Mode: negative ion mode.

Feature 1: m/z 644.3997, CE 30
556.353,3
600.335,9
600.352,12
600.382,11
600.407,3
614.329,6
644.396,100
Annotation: Ranked ion formulas (unconfirmed): C33H58NO11-, score 0.22. Losses from the precursor: CO2 to 600.407. Retention time: 347 s.

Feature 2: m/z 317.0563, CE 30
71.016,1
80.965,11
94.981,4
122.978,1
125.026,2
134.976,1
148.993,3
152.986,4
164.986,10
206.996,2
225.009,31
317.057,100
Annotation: C9H17O10S-; most likely C9H18O10S as [M-H]-. No structure assigned. Retention time: 349 s.

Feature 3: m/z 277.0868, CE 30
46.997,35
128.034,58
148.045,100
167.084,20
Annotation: Composition C10H17N2O5S-; not identified further. Retention time: 352 s.

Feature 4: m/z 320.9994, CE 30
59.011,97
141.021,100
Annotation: Likely salt cluster ion: C8H12O8Na2K-. The spectrum may be mixed. Retention time: 353 s.

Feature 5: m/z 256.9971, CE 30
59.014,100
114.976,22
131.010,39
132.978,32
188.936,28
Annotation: Ranked ion formulas (unconfirmed): C6H11O7P2-, score 0.34. Losses from the precursor: C5H8 to 188.936. By mass alone: 59.014 C2H3O2-. Retention time: 354 s.

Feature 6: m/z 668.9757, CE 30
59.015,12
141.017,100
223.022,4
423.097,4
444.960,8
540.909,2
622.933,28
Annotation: Losses from the precursor: C2H6O to 622.933. By mass alone: 59.015 C2H3O2-. Retention time: 363 s.

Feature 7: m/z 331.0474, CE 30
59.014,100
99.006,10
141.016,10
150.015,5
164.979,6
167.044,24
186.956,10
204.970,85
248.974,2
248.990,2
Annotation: Ranked ion formulas (unconfirmed): C10H12N4O7P-, score 0.15. By mass alone: 59.014 C2H3O2-. Retention time: 365 s.

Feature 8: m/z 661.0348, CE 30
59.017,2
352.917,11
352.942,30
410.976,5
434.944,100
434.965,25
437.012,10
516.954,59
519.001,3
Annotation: Likely inorganic or metal-containing ion. Retention time: 365 s.

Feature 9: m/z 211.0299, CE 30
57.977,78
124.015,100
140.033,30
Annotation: C7H7N4O2S-; most likely C7H8N4O2S as [M-H]-. No structure assigned. This scan alone may not settle the call. Retention time: 366 s.
Peaks: 57.977 CNS-; 124.015 C4H2N3O2- loss of C3H5NS

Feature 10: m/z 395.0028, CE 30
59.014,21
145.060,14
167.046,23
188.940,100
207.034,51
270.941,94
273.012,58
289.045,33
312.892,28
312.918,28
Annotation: By mass alone: 145.060 C5H9N2O3-, 59.014 C2H3O2-. The spectrum may be mixed. Retention time: 367 s.

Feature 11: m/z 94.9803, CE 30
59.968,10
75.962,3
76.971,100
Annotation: Composition CH3O3S-; not identified further. This scan alone may not settle the call. Retention time: 368 s.
Possible structures for CH4O3S [M-H]- (probability): Methanesulfonic acid, CS(=O)(=O)O: 11%; hydroxymethanesulfinic acid, O=S(O)CO: 3%; sulfanylmethanetriol, OC(O)(O)S: 3%; something else: 83%
Peaks: 76.971 CHO2S- loss of H2O

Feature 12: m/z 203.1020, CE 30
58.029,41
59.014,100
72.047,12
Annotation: C8H15N2O4-; most likely C8H16N2O4 as [M-H]-. No structure assigned. This scan alone may not settle the call. The spectrum may be mixed. Retention time: 373 s.
Peaks: 58.029 C2H4NO-; 59.014 C2H3O2-

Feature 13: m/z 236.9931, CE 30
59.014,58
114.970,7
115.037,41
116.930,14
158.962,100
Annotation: Ion formula probably C3H11O8P2-. Retention time: 374 s.
Peaks: 59.014 C2H3O2-; 158.962 CH5O5P2- loss of C2H6O3

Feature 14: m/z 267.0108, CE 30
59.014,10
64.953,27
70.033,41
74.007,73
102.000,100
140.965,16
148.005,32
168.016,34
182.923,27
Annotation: C7H11N2O5S2-; most likely C7H12N2O5S2 as [M-H]-. No structure assigned. Retention time: 375 s.
Possible structures for C7H12N2O5S2 [M-H]- (probability): NC(CSSCC(NC=O)C(=O)O)C(=O)O (in silico): 17%; NC(CSSCC(N)(C=O)C(=O)O)C(=O)O: 5%; NC(CSSC(C=O)C(N)C(=O)O)C(=O)O: 4%; something else: 74%
Peaks: 59.014 C2H3O2-; 64.953 HS2-; 74.007 C2H4NS-; 168.016 C4H10NO2S2- loss of C3HNO3

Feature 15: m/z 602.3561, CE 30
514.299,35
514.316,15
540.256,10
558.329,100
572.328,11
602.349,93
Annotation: C31H48N5O7-; most likely C31H49N5O7 as [M-H]-. No structure assigned. Retention time: 377 s.
Possible structures for C31H49N5O7 [M-H]- (probability): Seongsanamide F, CCC(C)C1NC(=O)C(CC(C)C)NC(=O)C(CC(C)C)NC(=O)C(C(C)O)NC(=O)C(Cc2ccc(O)cc2)NC1=O: 28%; something else: 72%
Peaks: 514.299 C27H40N5O5- loss of C4H8O2; 558.329 C29H44N5O6- loss of C2H4O; 602.349 C31H48N5O7- precursor

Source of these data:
Acquired on: ABI Sciex 6600 TripleTOF
Run type: pooled QC
Method: HILIC, negative mode
Sample: chromatography: HILIC; ACQUITY UPLC BEH Amide (100 x 2.1mm,1.7um); sample source: holobiont; material: Holobiont
Study: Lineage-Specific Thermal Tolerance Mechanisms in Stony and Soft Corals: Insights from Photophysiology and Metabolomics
